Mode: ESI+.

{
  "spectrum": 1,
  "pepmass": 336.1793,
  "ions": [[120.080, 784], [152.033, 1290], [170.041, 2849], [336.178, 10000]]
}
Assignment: Likely formula C16H27NO5 ([M+Na]+, ion C16H27NNaO5+). It comes off at 5.6 min.
Assigned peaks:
- 336.178: precursor
- 170.041: C5H9NNaO4+
- 152.033: C7H6NO3+
- 120.080: C8H10N+

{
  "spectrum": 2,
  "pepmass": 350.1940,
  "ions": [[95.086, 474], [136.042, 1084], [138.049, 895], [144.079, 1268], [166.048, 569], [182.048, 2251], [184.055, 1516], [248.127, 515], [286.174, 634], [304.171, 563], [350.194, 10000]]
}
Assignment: Composition C17H29NNaO5+; not identified further. Another ion of the same compound would help confirm this. It comes off at 5.7 min.

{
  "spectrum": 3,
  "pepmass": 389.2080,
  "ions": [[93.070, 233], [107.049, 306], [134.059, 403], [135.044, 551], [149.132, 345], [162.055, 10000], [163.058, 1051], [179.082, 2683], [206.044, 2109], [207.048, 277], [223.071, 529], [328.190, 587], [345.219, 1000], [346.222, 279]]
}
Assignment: Likely formula C21H28N2O5 ([M+H]+, ion C21H29N2O5+). It comes off at 5.8 min.
Assigned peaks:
- 328.190: C20H26NO3+ (CH3NO2 lost)
- 223.071: C10H11N2O4+
- 206.044: C10H8NO4+
- 179.082: C9H11N2O2+
- 162.055: C9H8NO2+
- 135.044: C8H7O2+
- 134.059: C8H8NO+

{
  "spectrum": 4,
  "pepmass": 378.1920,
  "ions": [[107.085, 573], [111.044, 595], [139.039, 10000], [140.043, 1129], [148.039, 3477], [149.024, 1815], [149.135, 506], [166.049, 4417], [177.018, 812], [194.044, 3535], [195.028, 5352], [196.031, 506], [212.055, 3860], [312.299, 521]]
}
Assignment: Best ion formula, uncertain: C20H28NO6+. It comes off at 5.9 min.
Assigned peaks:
- 212.055: C9H10NO5+
- 195.028: C9H7O5+
- 194.044: C9H8NO4+
- 177.018: C9H5O4+
- 166.049: C8H8NO3+
- 148.039: C8H6NO2+
- 139.039: C7H7O3+
- 111.044: C6H7O2+
- 107.085: C8H11+

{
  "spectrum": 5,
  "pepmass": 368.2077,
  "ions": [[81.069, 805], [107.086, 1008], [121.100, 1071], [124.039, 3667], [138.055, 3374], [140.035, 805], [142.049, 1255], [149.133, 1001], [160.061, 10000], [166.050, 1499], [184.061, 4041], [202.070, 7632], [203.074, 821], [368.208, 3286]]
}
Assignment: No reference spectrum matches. Formula: undetermined. Fragments with one fitting formula: 149.133 C11H17+, 142.049 C6H8NO3+, 138.055 C7H8NO2+, 124.039 C6H6NO2+, 107.086 C8H11+, 81.069 C6H9+. It comes off at 6.0 min.

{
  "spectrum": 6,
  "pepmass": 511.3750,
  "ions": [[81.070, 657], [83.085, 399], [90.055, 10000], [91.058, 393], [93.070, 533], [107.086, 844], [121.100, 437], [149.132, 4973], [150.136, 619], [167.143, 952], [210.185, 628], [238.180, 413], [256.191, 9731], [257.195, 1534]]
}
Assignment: Best ion formula, uncertain: C28H51N2O6+. It comes off at 6.0 min.
Assigned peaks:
- 256.191: C14H26NO3+
- 238.180: C14H24NO2+
- 210.185: C13H24NO+
- 167.143: C11H19O+
- 149.132: C11H17+
- 121.100: C9H13+
- 107.086: C8H11+
- 93.070: C7H9+
- 90.055: C3H8NO2+
- 81.070: C6H9+

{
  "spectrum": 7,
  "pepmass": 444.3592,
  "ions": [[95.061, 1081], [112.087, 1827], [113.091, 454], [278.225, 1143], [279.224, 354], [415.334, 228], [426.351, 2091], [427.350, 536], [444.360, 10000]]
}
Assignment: Best ion formula, uncertain: C27H46N3O2+. Another ion of the same compound would help confirm this. It comes off at 6.2 min.

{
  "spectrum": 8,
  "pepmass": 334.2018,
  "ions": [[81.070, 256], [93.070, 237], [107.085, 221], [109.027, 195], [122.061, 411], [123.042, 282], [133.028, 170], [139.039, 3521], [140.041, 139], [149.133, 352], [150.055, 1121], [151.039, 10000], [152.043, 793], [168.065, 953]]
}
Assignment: Best ion formula, uncertain: C19H28NO4+. It comes off at 6.3 min.
Assigned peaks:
- 168.065: C8H10NO3+
- 151.039: C8H7O3+
- 150.055: C8H8NO2+
- 139.039: C7H7O3+
- 122.061: C7H8NO+

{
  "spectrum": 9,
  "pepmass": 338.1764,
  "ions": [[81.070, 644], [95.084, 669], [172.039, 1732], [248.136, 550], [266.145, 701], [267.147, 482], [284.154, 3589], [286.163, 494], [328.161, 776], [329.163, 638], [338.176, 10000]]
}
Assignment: Composition C16H29NNaO3S+; not identified further. Another ion of the same compound would help confirm this. It comes off at 6.5 min.

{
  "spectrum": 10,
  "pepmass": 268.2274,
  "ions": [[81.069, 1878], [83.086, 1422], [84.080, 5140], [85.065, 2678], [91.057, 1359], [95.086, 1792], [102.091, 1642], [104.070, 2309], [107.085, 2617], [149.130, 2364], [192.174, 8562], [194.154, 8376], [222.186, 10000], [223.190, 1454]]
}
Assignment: Best ion formula, uncertain: C16H30NO2+. It comes off at 6.5 min.
Assigned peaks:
- 194.154: C12H20NO+ (C4H10O lost)
- 192.174: C13H22N+ (C3H8O2 lost)
- 107.085: C8H11+
- 104.070: C4H10NO2+
- 102.091: C5H12NO+
- 95.086: C7H11+
- 85.065: C5H9O+
- 84.080: C5H10N+
- 83.086: C6H11+
- 81.069: C6H9+

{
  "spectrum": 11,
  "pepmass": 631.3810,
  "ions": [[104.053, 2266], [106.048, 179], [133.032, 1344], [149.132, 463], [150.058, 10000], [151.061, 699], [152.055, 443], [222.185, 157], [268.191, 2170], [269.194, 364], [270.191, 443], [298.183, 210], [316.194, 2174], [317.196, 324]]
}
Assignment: A weak lead: FA 11:1 amide of methionine, C16H29NO3S, [2M+H]+. Another ion of the same compound would help confirm this. It comes off at 6.5 min.
Assigned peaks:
- 316.194: C16H30NO3S+
- 268.191: C15H26NO3+
- 152.055: C4H10NO5+
- 150.058: C5H12NO2S+
- 149.132: C11H17+
- 133.032: C5H9O2S+
- 104.053: C4H10NS+

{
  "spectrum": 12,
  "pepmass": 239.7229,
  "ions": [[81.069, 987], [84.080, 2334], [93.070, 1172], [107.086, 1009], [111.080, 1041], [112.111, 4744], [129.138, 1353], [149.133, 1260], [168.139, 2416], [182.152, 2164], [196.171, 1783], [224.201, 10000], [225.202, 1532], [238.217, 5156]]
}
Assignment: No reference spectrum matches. Formula: undetermined. It comes off at 6.5 min.

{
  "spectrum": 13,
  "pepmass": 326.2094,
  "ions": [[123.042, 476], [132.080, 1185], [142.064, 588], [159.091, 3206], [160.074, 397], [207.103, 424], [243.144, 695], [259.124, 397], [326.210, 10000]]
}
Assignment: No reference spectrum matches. Formula: undetermined. Fragments with one fitting formula: 142.064 C10H8N+, 132.080 C9H10N+. It comes off at 6.6 min.

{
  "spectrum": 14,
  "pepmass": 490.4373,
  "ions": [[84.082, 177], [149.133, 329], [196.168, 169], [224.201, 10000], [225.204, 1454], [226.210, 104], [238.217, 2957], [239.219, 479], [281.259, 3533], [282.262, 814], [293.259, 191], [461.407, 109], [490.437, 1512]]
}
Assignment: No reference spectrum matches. Candidate ion formulas, none certain: C30H56N3O2+ (score 0.67, explains 62%). Top candidate: [M+H]+ of C30H55N3O2. Assuming C30H56N3O2+: assigned ions: 281.259 C17H33N2O+, 238.217 C15H28NO+, 224.201 C14H26NO+. It comes off at 6.8 min.

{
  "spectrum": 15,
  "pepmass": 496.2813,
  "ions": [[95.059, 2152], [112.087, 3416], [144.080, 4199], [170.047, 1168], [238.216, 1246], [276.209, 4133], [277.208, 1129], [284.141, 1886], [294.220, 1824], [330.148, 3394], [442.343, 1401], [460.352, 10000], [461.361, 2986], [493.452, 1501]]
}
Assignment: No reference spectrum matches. Formula: undetermined. Fragments with one fitting formula: 144.080 C10H10N+, 112.087 C5H10N3+. It comes off at 6.8 min.

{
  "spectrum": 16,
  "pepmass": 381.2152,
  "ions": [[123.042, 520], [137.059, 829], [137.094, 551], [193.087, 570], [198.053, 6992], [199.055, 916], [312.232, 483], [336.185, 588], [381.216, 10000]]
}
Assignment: Tentatively C10:0 N-Acyl Tryptophan, CCCCCCCCCC(=O)NC(Cc1c[nH]c2ccccc12)C(=O)O or a related isomer (C21H30N2O3, [M+Na]+). This scan alone may not settle the call. It comes off at 6.8 min.
Ranked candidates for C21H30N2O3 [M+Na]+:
- C10:0 N-Acyl Tryptophan, CCCCCCCCCC(=O)NC(Cc1c[nH]c2ccccc12)C(=O)O 40%
- something else 60%
Assigned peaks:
- 381.216: precursor
- 312.232: C21H30NO+ (NNaO2 lost)
- 198.053: C10H9NNaO2+
- 137.094: C7H14NaO+
- 137.059: C8H9O2+

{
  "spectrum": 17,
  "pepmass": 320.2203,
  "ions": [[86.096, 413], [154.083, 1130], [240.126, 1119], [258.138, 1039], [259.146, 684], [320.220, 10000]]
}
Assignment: Composition C17H31NNaO3+; not identified further. Another ion of the same compound would help confirm this. It comes off at 6.8 min.

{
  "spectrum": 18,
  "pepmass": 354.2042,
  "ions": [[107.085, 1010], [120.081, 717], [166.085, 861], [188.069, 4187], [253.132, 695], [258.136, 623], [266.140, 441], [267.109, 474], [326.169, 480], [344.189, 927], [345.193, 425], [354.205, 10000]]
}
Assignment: A weak lead: FA 11:1 amide of phenylalanine, C20H29NO3, [M+Na]+. It comes off at 6.9 min.
Assigned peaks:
- 354.205: precursor
- 188.069: C9H11NNaO2+
- 166.085: C9H12NO2+
- 120.081: C8H10N+
- 107.085: C8H11+

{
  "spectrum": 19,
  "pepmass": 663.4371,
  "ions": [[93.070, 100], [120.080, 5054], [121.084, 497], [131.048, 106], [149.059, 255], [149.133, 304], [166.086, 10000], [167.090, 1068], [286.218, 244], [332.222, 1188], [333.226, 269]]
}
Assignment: Best ion formula, uncertain: C40H59N2O6+. It comes off at 6.9 min.
Assigned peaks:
- 332.222: C20H30NO3+
- 166.086: C9H12NO2+
- 120.080: C8H10N+

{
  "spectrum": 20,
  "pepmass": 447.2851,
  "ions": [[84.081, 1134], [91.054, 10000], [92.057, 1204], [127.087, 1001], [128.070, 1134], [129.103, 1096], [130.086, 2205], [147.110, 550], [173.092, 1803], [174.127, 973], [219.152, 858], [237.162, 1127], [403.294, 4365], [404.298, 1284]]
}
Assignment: Likely formula C25H38N2O5 ([M+H]+, ion C25H39N2O5+). It comes off at 7.0 min.
Assigned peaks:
- 403.294: C24H39N2O3+ (CO2 lost)
- 237.162: C18H21+
- 174.127: C12H16N+
- 173.092: C7H13N2O3+
- 130.086: C6H12NO2+
- 129.103: C6H13N2O+
- 128.070: C6H10NO2+
- 127.087: C6H11N2O+
- 91.054: C7H7+
- 84.081: C5H10N+

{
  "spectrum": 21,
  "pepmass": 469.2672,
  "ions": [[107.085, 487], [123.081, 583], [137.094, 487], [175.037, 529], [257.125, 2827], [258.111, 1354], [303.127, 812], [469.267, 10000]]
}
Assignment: Best ion formula, uncertain: C25H38N2NaO5+. Another ion of the same compound would help confirm this. It comes off at 7.0 min.
Assigned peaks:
- 469.267: precursor
- 258.111: C13H17NNaO3+
- 257.125: C13H18N2NaO2+
- 107.085: C8H11+

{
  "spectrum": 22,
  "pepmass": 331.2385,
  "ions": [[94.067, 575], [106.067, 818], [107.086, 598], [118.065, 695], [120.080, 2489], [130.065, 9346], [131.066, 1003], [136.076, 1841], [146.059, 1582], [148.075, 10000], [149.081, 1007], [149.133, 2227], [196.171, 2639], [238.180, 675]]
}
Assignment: Best ion formula, uncertain: C20H31N2O2+. It comes off at 7.1 min.
Assigned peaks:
- 238.180: C14H24NO2+ (C6H7N lost)
- 149.133: C11H17+
- 148.075: C9H10NO+
- 146.059: C9H8NO+
- 136.076: C8H10NO+
- 130.065: C9H8N+
- 120.080: C8H10N+
- 118.065: C8H8N+
- 107.086: C8H11+

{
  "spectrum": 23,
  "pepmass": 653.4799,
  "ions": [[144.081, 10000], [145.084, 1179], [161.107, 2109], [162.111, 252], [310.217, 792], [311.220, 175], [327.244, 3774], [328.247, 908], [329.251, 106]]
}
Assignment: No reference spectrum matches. Formula: undetermined. Fragments with one fitting formula: 161.107 C10H13N2+, 144.081 C10H10N+. It comes off at 7.3 min.

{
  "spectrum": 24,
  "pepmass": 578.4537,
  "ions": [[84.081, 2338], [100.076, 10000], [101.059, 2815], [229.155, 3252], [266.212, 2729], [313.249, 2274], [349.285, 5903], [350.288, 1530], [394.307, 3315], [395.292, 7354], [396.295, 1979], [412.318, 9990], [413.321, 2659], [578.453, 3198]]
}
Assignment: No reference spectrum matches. Candidate ion formulas, none certain: C33H60N3O5+ (score 0.61, explains 79%). Top candidate: [M+H]+ of C33H59N3O5. Assuming C33H60N3O5+: fragment formulas: 349.285 C21H37N2O2+, 313.249 C17H33N2O3+, 266.212 C16H28NO2+, 229.155 C11H21N2O3+, 101.059 C5H9O2+, 100.076 C5H10NO+, 84.081 C5H10N+. It comes off at 7.4 min.

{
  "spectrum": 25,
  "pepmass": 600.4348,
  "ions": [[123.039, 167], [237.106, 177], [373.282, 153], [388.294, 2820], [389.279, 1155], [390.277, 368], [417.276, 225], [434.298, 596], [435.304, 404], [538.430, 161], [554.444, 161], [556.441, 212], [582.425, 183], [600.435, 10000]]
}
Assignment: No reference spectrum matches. Candidate ion formulas, none certain: C33H59N3NaO5+ (score 0.08, explains 81%). It comes off at 7.4 min.

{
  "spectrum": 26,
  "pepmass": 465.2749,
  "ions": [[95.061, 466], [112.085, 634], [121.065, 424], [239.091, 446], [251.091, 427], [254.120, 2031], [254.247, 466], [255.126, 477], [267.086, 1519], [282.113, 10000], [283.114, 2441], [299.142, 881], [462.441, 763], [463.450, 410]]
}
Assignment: Best ion formula, uncertain: C28H37N2O4+. It comes off at 7.6 min.
Assigned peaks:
- 282.113: C17H16NO3+
- 121.065: C8H9O+
- 95.061: C5H7N2+

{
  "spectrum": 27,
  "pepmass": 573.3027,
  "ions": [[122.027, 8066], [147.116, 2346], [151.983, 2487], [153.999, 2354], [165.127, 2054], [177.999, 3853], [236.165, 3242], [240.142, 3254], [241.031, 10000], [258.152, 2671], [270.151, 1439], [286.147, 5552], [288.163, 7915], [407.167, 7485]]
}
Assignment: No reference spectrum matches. Formula: undetermined. Fragments with one fitting formula: 165.127 C11H17O+, 147.116 C11H15+. It comes off at 7.6 min.

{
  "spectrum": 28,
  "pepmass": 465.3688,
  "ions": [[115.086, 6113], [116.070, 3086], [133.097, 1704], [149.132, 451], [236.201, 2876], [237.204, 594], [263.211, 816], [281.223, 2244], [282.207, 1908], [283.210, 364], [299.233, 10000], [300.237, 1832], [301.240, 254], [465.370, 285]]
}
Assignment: Best ion formula, uncertain: C27H49N2O4+. It comes off at 7.6 min.
Assigned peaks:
- 465.370: precursor
- 299.233: C16H31N2O3+
- 281.223: C16H29N2O2+
- 263.211: C16H27N2O+
- 236.201: C15H26NO+
- 149.132: C11H17+
- 133.097: C5H13N2O2+
- 116.070: C5H10NO2+
- 115.086: C5H11N2O+

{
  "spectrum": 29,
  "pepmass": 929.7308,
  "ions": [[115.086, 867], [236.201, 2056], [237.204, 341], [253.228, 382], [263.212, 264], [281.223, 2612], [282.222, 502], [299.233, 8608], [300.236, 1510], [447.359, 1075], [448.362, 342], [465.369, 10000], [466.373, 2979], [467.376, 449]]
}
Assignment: Likely formula C27H48N2O4 ([2M+H]+, ion C54H97N4O8+). Class: Carboxylic acids and derivatives. Another ion of the same compound would help confirm this. It comes off at 7.7 min.
Assigned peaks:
- 465.369: C27H49N2O4+
- 447.359: C27H47N2O3+
- 299.233: C16H31N2O3+
- 282.222: C20H28N+
- 281.223: C16H29N2O2+
- 236.201: C15H26NO+
- 115.086: C5H11N2O+

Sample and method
Acquired on: maXis
Study design: Crude synthetic mixtures of N-acyl amides, made with fatty acids of different chain lengths and unsaturation, were analysed by LC-MS/MS. The spectra serve as reference standards for reverse metabolomics searches of public datasets. There is no biological comparison.
Method: LC-MS/MS positive mode, maXis Q-ToF
Run type: standard
Material: synthetic N-acyl amide mixture from C11:1 fatty acid
Title: Synthetic mixtures of acyl amides
Tags: acyl amides, lipid
Repository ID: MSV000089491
